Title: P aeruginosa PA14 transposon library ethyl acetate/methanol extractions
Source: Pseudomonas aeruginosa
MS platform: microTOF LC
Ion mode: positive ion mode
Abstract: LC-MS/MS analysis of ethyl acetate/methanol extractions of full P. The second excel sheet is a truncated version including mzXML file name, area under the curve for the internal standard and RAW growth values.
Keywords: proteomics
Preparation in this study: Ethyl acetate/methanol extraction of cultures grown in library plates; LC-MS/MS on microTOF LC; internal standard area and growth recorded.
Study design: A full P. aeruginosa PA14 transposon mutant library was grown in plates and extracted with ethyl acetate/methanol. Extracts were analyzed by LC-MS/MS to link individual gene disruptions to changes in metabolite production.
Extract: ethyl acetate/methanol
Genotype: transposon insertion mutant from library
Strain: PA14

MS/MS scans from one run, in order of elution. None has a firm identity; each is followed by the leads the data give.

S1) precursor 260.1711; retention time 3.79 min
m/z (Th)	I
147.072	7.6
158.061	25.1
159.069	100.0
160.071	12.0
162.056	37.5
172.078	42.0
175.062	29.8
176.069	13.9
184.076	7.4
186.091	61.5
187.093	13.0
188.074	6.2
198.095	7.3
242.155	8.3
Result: Likely calcium adduct ion: CaC15H26N+. Confidence 0.70.

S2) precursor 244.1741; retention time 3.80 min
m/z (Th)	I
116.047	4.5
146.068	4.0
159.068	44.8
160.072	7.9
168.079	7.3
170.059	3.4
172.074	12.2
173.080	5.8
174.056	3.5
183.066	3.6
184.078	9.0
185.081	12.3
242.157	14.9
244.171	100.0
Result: HHQ, CCCCCCCc1cc(=O)c2ccccc2[nH]1; C16H21NO, [M+H]+. No standard was run.

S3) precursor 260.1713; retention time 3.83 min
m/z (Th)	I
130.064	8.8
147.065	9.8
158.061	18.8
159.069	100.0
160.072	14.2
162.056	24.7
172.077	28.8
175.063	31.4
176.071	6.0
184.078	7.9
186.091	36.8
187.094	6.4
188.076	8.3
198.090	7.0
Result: Likely calcium adduct ion: CaC15H26N+. Confidence 0.70.

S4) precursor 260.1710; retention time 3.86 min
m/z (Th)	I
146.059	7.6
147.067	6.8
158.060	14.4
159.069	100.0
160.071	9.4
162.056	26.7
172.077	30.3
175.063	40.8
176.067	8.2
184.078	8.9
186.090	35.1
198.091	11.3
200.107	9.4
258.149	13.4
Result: Likely calcium adduct ion: CaC15H26N+. Confidence 0.70.

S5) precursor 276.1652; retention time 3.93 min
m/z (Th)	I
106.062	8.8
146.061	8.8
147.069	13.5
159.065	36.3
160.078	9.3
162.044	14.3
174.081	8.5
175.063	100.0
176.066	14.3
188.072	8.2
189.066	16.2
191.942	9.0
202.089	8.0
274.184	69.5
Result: Likely calcium adduct ion: CaC15H26NO+. A better scan would help confirm this. Confidence 0.70.

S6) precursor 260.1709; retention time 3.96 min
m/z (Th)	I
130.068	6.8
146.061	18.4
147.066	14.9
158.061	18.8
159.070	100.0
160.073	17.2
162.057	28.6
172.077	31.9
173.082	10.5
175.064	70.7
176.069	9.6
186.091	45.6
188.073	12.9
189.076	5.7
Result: Likely calcium adduct ion: CaC15H26N+. Confidence 0.70.

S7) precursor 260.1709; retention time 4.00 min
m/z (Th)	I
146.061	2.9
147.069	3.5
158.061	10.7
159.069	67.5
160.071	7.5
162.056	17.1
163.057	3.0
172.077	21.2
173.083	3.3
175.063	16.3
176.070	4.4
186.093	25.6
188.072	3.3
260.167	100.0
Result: Likely calcium adduct ion: CaC15H26N+. Confidence 0.70.

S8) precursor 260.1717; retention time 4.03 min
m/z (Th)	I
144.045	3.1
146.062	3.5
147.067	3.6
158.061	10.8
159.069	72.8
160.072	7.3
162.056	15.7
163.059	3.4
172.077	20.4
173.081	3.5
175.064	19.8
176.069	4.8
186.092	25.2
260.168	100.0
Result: Likely calcium adduct ion: CaC15H26N+. Confidence 0.70.

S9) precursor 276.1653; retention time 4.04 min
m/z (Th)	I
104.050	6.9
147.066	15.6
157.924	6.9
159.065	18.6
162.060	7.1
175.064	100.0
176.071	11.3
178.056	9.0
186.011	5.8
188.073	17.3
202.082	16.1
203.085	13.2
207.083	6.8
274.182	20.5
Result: Likely calcium adduct ion: CaC15H26NO+. A better scan would help confirm this. Confidence 0.72.

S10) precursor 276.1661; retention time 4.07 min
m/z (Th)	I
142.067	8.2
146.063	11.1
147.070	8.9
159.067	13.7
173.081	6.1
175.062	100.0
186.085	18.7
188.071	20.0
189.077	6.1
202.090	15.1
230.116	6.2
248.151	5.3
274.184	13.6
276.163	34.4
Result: Likely calcium adduct ion: CaC15H26NO+. A better scan would help confirm this. Confidence 0.69.

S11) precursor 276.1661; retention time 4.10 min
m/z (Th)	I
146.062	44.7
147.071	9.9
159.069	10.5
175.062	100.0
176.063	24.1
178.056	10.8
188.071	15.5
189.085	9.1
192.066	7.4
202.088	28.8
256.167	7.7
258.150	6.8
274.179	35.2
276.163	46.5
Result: Likely calcium adduct ion: CaC15H26NO+. A better scan would help confirm this. Confidence 0.63.

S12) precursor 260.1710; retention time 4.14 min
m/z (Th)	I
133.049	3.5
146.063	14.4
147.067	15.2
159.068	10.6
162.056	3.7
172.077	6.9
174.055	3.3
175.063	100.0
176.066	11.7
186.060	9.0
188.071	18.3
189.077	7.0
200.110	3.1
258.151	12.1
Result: Likely calcium adduct ion: CaC15H26N+. A better scan would help confirm this. Confidence 0.80.

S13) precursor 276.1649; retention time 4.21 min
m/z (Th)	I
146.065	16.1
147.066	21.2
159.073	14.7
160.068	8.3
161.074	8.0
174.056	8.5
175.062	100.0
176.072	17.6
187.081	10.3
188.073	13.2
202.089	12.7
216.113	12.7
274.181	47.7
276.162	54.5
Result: Likely calcium adduct ion: CaC15H26NO+. A better scan would help confirm this. Confidence 0.69.

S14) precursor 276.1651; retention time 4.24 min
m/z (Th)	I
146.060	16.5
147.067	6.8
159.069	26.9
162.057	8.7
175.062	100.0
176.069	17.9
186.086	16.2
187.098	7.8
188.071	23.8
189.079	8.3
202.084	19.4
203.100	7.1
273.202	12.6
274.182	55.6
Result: Likely calcium adduct ion: CaC15H26NO+. A better scan would help confirm this. Confidence 0.71.

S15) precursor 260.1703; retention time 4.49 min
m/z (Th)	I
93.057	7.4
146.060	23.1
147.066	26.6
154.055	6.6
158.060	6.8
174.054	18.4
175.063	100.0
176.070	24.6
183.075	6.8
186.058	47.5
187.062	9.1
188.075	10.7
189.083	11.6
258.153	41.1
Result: Likely calcium adduct ion: CaC15H26N+. A better scan would help confirm this. Confidence 0.70.
